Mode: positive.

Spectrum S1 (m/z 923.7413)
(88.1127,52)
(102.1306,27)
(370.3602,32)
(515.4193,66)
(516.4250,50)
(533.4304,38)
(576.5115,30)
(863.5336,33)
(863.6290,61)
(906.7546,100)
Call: Tentative composition C57H104KO6+. This ion alone may not settle the call. Retention time: 645 s.

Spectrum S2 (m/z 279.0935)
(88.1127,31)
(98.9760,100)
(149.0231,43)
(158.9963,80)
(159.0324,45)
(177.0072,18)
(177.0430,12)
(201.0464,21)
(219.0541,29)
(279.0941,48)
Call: Ion formula C18H16OP+; adduct and structure open. Some main peaks are unassigned, so the spectrum may be mixed. Retention time: 686 s.

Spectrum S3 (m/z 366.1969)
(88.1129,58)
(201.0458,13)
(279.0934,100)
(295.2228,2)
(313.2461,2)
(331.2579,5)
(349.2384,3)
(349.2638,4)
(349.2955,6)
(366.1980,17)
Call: By mass alone: 88.1129 C5H14N+. Formula candidates: C25H24N3+ (58% of fragment height). Retention time: 851 s.

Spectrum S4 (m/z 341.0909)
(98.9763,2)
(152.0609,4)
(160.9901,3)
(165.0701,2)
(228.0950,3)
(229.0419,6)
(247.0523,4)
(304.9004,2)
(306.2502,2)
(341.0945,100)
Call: Formula candidates: C13H17N4O5S+ (68% of fragment height). Retention time: 860 s.

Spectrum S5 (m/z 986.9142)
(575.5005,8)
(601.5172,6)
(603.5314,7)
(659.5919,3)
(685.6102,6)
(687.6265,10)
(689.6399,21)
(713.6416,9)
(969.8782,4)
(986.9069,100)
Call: Ion formula C63H120NO6+; adduct and structure open. Likely class: Glycerolipids. Retention time: 683 s.
Annotated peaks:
  986.9069: C63H120NO6+ (precursor)
  713.6416: C47H85O4+
  687.6265: C45H83O4+
  685.6102: C45H81O4+
  603.5314: C39H71O4+
  601.5172: C39H69O4+
  575.5005: C37H67O4+

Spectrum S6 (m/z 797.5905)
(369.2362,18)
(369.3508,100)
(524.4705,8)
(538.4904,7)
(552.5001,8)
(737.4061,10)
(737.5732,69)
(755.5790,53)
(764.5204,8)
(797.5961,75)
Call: Precursor loses C2H2O to 755.5790, C2H4O2 to 737.5732. Retention time: 675 s.

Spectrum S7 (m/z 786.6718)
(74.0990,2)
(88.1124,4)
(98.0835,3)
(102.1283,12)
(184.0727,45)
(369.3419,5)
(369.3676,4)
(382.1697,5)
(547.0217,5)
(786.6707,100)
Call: By mass alone: 102.1283 C6H16N+, 88.1124 C5H14N+. Retention time: 552 s.

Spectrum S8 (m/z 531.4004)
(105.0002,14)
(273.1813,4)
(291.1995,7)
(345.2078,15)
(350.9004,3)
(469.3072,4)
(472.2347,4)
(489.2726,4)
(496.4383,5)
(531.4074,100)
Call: Not annotated. Retention time: 607 s.

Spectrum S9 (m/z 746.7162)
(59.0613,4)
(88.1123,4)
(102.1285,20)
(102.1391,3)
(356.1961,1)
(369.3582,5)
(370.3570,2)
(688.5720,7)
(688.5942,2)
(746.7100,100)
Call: By mass alone: 102.1285 C6H16N+, 88.1123 C5H14N+, 59.0613 C2H7N2+. Retention time: 552 s.

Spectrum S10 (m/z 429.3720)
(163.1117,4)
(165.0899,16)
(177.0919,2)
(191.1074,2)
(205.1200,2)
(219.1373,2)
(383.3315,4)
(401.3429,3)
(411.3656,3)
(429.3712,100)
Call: Ion formula C29H49O2+; adduct and structure open. Retention time: 685 s.

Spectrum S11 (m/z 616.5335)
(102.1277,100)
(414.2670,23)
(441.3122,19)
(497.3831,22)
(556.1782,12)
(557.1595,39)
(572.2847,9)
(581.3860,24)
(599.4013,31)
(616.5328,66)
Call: By mass alone: 102.1277 C6H16N+. Retention time: 845 s.

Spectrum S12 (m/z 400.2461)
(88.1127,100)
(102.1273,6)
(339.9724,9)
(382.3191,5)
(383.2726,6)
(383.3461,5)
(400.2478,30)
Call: By mass alone: 102.1273 C6H16N+, 88.1127 C5H14N+. Formula candidates: C17H39NO7P+ (42% of fragment height); C24H34NO4+ (45% of fragment height). Retention time: 776 s.

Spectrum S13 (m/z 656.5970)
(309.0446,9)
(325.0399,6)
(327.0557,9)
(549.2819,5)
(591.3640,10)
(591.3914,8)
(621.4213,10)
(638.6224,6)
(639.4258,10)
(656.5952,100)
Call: Tentative composition C41H79NNaO3+. This ion alone may not settle the call. Retention time: 506 s.

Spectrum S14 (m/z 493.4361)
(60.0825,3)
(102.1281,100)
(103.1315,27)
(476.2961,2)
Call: By mass alone: 102.1281 C6H16N+. Formula candidates: C30H57N2O3+ (48% of fragment height). Retention time: 983 s.

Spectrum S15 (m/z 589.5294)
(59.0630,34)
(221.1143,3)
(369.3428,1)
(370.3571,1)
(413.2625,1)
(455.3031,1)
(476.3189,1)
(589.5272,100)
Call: Ion formula C37H69N2O3+; adduct and structure open. This ion alone may not settle the call. Retention time: 496 s.

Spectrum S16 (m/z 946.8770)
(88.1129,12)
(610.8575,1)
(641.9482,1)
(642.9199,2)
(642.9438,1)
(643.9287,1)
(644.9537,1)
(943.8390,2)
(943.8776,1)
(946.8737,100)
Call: Tentative composition C60H116NO6+. Retention time: 642 s.

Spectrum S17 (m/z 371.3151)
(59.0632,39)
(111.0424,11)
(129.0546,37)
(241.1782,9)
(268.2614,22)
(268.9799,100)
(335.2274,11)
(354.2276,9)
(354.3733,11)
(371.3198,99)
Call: Ion formula C22H43O4+; adduct and structure open. A better scan would help confirm this. Retention time: 1078 s.

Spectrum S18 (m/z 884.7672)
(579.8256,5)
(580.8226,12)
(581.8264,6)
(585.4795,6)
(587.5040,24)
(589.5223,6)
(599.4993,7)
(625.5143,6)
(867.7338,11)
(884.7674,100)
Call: Ion formula C56H102NO6+; adduct and structure open. Retention time: 612 s.

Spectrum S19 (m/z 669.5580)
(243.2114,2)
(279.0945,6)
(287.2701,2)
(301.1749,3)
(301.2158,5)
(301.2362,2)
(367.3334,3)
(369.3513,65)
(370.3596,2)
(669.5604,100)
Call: C47H73O2+; most likely C47H72O2 as [M+H]+. No structure assigned. Retention time: 544 s.
Chance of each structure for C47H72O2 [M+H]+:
  CC(C=CC1=C(C)CCCC1(C)C)=CC=CC(C)=CC(=O)OC1CCC2(C)C(=CCC3C2CCC2(C)C(C(C)CCCC(C)C)CCC32)C1 0.13
  CC(C=CC1=C(C)CCCC1(C)C)=CC=CC(C)=CC(=O)OC1CCC2(C)C(=CCC3C4CC(C(C)CCCC(C)C)CC4(C)CCC32)C1 0.11
  not listed 0.76
Annotated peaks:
  669.5604: C47H73O2+ (precursor)
  369.3513: C27H45+
  301.2158: C20H29O2+

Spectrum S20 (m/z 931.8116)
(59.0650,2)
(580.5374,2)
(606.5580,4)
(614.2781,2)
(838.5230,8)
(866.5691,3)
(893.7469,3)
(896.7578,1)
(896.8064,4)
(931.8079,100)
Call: Tentative composition C57H107N2O7+. This ion alone may not settle the call. Retention time: 578 s.

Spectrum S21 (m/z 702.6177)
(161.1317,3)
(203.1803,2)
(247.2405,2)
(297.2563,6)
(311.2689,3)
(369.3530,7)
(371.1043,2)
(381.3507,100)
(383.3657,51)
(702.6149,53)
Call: [M+NH4]+ of C48H76O2; probably SE 28:2/20:4, CCC=CCC=CCC=CCC=CCCCCCCC(=O)OC1CCC2(C)C(=CCC3C2CCC2(C)C(C(C)C=CC(C)C(C)C)CCC32)C1 or a near isomer. Retention time: 633 s.
Chance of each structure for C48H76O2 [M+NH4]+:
  SE 28:2/20:4, CCC=CCC=CCC=CCC=CCCCCCCC(=O)OC1CCC2(C)C(=CCC3C2CCC2(C)C(C(C)C=CC(C)C(C)C)CCC32)C1 0.72
  CCC=CCC=CCC=CCC=CCCCCCC(=O)OC1CCC2(C)C(=CCC3C2CCC2(C)C(C(C)C=CC(CC)C(C)C)CCC32)C1 0.03
  not listed 0.25
Annotated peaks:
  702.6149: C48H80NO2+ (precursor)
  383.3657: C28H47+
  381.3507: C28H45+
  369.3530: C27H45+
  297.2563: C22H33+

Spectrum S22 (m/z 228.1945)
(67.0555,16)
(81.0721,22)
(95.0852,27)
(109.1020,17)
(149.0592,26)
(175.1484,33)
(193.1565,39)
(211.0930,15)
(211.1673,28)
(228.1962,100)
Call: Ion formula C13H26NO2+; adduct and structure open. A better scan would help confirm this. Retention time: 1079 s.

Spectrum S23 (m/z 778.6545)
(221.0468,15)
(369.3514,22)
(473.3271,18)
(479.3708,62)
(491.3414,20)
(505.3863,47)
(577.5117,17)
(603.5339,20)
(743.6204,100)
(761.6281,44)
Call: Tentative composition C47H88NO7+. Retention time: 504 s.
Annotated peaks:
  761.6281: C47H85O7+ loss of NH3
  743.6204: C47H83O6+ loss of H2O + NH3
  603.5339: C39H71O4+ loss of C8H17NO3
  505.3863: C31H53O5+
  479.3708: C29H51O5+
  369.3514: C27H45+

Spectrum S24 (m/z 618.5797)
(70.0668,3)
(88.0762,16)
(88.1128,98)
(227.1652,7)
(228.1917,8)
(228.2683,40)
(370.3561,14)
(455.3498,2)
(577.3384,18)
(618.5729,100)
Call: Formula candidates: C40H76NO3+ (57% of fragment height). If right, neutral C40H75NO3, [M+H]+. If C40H76NO3+: assigned ions: 228.2683 C15H34N+, 227.1652 C13H23O3+, 88.1128 C5H14N+, 88.0762 C4H10NO+. Retention time: 496 s.

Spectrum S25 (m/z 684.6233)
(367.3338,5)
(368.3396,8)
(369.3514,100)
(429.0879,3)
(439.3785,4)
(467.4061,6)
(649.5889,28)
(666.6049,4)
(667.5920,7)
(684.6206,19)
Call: Probably CE 18:1;O, C45H78O3, as [M+NH4]+. Retention time: 572 s.
Annotated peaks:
  649.5889: C45H77O2+ loss of H2O + NH3
  369.3514: C27H45+

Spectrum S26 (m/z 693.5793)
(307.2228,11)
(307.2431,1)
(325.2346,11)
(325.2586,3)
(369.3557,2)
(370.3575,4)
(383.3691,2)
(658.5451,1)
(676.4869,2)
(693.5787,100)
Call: Tentative composition C46H77O4+. This ion alone may not settle the call. Retention time: 541 s.

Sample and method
Source: Rattus norvegicus
Study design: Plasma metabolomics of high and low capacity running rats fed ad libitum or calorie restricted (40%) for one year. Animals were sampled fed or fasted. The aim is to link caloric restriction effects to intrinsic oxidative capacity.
Treatment: caloric restriction 40%
Material: plasma
Method: reversed phase LC-QTOF
Genotype: high capacity runner
Time: 52 weeks of diet
Feeding state: Fast
Project: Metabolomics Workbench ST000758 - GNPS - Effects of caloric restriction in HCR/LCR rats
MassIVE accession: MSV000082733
